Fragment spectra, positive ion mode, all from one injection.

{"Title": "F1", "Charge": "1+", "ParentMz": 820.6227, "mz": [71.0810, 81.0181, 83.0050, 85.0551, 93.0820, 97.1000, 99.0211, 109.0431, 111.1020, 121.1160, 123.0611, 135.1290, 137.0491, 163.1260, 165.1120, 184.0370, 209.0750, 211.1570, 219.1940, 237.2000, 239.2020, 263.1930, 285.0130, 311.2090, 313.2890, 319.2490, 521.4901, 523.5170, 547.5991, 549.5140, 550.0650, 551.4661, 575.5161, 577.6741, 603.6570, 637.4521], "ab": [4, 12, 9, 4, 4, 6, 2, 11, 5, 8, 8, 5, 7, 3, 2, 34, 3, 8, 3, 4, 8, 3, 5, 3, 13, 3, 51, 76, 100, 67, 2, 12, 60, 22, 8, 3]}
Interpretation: Tentative composition C48H87NO7P+. A better scan would help confirm this. It comes off at 41.1 min.
Peak formulas, by exact mass: 81.0181: CH5O4+ | 97.1000: C7H13+ | 184.0370: C4H11NO5P+ | 313.2890: C23H37+ | 521.4901: C34H65O3+

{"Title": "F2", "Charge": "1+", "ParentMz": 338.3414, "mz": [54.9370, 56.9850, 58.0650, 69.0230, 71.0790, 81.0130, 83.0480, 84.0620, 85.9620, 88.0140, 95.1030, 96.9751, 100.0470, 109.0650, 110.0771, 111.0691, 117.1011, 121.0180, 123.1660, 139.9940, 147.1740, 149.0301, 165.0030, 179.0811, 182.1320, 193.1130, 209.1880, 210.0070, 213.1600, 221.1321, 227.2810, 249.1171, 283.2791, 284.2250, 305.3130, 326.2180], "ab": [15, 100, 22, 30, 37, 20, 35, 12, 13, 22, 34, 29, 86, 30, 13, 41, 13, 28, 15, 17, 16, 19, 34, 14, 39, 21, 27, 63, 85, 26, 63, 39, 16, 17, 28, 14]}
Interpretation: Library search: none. Formula: undetermined. It comes off at 41.1 min.

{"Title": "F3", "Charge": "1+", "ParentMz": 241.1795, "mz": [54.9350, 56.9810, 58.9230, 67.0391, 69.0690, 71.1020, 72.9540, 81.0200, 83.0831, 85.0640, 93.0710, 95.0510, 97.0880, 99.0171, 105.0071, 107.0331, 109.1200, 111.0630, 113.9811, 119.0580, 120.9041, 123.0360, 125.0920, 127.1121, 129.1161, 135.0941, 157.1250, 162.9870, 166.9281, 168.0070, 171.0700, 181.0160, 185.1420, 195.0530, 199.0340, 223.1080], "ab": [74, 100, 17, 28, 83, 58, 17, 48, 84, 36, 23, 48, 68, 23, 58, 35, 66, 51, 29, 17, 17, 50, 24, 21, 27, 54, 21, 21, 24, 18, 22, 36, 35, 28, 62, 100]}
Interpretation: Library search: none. Formula: undetermined. It comes off at 41.1 min.

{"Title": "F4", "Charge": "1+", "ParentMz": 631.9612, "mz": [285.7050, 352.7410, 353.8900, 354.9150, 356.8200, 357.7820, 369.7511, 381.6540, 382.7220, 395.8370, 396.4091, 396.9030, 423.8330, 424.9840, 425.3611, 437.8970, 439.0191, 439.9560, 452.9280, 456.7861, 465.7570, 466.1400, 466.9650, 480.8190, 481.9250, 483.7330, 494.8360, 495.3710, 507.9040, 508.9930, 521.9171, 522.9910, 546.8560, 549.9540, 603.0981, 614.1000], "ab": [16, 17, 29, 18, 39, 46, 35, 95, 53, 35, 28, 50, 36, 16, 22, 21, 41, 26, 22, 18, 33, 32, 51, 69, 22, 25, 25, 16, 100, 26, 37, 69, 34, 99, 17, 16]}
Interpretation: Likely inorganic or metal-containing ion. It comes off at 41.1 min.

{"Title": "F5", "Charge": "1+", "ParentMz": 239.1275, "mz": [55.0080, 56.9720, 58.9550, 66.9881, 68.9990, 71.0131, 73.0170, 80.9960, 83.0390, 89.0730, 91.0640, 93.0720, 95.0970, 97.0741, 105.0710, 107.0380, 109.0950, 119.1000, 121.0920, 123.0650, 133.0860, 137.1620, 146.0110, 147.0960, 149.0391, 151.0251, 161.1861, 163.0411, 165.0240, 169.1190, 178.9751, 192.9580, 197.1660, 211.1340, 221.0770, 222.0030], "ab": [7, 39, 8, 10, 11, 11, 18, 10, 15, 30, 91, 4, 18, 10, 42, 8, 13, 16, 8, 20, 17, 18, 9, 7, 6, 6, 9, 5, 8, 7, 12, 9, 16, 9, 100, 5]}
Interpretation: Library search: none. Formula: undetermined. It comes off at 41.1 min.

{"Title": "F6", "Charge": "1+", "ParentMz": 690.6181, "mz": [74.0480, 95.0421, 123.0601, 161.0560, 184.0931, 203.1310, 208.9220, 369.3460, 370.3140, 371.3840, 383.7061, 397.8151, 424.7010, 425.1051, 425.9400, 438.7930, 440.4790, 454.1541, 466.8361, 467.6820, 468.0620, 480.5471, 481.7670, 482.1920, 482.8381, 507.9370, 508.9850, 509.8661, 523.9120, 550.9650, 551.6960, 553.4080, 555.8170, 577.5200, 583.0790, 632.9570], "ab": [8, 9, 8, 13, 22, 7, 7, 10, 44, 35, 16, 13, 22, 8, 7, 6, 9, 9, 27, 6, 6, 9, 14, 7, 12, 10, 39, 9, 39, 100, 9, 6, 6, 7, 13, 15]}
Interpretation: Tentative composition C47H80NO2+. Much of the strong signal is not assigned to this ion. It comes off at 41.2 min.

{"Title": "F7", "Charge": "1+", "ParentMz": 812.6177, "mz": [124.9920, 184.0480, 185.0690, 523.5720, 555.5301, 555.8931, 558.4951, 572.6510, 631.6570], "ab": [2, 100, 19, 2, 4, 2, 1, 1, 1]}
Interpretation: Tentative composition C46H87NO8P+. A better scan would help confirm this. It comes off at 41.2 min.

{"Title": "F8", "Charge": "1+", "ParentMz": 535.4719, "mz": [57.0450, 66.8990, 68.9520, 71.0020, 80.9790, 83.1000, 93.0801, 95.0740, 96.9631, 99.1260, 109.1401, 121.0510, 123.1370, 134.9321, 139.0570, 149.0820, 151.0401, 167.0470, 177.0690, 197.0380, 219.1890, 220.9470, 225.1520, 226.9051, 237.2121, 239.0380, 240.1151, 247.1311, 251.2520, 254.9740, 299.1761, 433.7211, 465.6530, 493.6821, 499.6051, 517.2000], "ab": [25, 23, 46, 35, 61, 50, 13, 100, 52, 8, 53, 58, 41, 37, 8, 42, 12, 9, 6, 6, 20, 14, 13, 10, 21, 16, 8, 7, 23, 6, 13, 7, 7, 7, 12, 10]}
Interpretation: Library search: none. Formula: undetermined. It comes off at 41.2 min.

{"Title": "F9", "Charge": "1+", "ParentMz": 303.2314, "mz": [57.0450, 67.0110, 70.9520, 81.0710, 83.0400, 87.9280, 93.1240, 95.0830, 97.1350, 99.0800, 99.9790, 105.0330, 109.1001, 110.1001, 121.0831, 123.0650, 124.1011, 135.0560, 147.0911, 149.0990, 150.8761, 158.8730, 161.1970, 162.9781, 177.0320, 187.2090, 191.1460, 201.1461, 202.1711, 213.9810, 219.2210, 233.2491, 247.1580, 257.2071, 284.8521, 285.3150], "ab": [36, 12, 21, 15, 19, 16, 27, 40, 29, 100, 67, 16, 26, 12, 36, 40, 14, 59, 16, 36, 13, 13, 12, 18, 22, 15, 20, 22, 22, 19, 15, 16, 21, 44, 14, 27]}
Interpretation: Tentative composition C20H31O2+. Much of the strong signal is not assigned to this ion. It comes off at 41.2 min.

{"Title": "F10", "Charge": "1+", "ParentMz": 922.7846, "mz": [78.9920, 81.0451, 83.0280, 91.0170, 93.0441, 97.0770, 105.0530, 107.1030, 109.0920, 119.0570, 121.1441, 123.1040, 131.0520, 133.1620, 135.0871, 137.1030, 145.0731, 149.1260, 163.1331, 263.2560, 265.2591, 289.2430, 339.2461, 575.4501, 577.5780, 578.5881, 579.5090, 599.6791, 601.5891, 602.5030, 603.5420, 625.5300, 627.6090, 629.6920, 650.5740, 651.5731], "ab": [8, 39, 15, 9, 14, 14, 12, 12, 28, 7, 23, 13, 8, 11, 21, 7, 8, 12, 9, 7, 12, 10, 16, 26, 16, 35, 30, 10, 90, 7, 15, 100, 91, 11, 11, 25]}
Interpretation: Tentative composition C59H104NO6+. It comes off at 41.2 min.

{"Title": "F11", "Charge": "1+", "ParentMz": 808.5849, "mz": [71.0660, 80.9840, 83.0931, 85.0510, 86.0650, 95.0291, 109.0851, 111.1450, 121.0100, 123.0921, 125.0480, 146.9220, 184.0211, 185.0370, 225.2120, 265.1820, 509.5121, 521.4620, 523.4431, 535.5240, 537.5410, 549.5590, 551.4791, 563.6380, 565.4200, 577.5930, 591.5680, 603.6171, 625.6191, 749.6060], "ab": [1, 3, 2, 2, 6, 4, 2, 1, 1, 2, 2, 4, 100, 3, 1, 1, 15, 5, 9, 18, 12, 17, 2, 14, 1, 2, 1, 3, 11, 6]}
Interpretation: Tentative composition C46H83NO8P+. It comes off at 41.2 min.

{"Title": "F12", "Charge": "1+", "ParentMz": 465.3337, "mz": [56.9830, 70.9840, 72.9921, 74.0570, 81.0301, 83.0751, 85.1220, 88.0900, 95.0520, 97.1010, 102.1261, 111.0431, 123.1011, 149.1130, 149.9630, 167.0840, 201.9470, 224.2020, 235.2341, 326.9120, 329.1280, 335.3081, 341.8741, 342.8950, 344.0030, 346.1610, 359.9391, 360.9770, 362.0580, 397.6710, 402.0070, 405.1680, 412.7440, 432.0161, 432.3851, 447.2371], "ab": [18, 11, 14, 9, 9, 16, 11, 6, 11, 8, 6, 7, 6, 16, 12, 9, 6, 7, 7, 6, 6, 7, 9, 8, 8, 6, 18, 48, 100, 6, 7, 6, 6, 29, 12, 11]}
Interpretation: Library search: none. Formula: undetermined. It comes off at 41.2 min.

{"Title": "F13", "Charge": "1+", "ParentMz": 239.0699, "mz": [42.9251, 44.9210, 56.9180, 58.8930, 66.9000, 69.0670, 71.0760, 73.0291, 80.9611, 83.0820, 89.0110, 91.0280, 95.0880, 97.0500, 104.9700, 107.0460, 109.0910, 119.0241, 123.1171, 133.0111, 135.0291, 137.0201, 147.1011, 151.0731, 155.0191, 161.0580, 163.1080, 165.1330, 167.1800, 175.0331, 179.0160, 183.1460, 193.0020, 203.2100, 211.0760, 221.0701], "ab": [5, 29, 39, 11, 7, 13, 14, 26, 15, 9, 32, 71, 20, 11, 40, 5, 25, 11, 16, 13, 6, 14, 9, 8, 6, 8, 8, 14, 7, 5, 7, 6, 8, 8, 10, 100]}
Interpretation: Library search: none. Formula: undetermined. It comes off at 41.3 min.

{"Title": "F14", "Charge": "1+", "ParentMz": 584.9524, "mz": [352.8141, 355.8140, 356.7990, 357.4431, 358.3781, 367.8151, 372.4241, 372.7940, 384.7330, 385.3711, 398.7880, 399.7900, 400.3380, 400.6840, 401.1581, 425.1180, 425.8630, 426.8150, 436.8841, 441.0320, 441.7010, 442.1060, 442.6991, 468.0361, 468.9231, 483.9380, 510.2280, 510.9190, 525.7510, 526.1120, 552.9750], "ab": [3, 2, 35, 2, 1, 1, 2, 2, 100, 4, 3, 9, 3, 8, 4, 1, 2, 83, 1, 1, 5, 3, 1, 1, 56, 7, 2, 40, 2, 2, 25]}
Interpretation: Likely inorganic or metal-containing ion. It comes off at 41.3 min.

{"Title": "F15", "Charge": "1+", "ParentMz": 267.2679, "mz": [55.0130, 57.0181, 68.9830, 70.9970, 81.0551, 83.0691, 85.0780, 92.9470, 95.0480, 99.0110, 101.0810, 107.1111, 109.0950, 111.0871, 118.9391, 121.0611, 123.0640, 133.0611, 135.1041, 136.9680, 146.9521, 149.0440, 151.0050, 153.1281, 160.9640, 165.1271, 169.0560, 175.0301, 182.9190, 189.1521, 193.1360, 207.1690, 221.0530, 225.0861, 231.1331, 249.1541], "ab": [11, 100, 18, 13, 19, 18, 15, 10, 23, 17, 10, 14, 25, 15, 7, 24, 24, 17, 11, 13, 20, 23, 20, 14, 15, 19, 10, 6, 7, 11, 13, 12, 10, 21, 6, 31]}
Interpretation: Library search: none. Formula: undetermined. It comes off at 41.3 min.

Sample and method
Sample origin: Homo sapiens
Acquired on: Orbitrap Eclipse
Material: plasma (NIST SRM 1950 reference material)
Method: MS/MS in quadrupole linear ion trap
Study: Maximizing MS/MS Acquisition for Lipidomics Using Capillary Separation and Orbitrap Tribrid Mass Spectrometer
Tags: lipidomics, nanoLC, tribrid instrument
Accession: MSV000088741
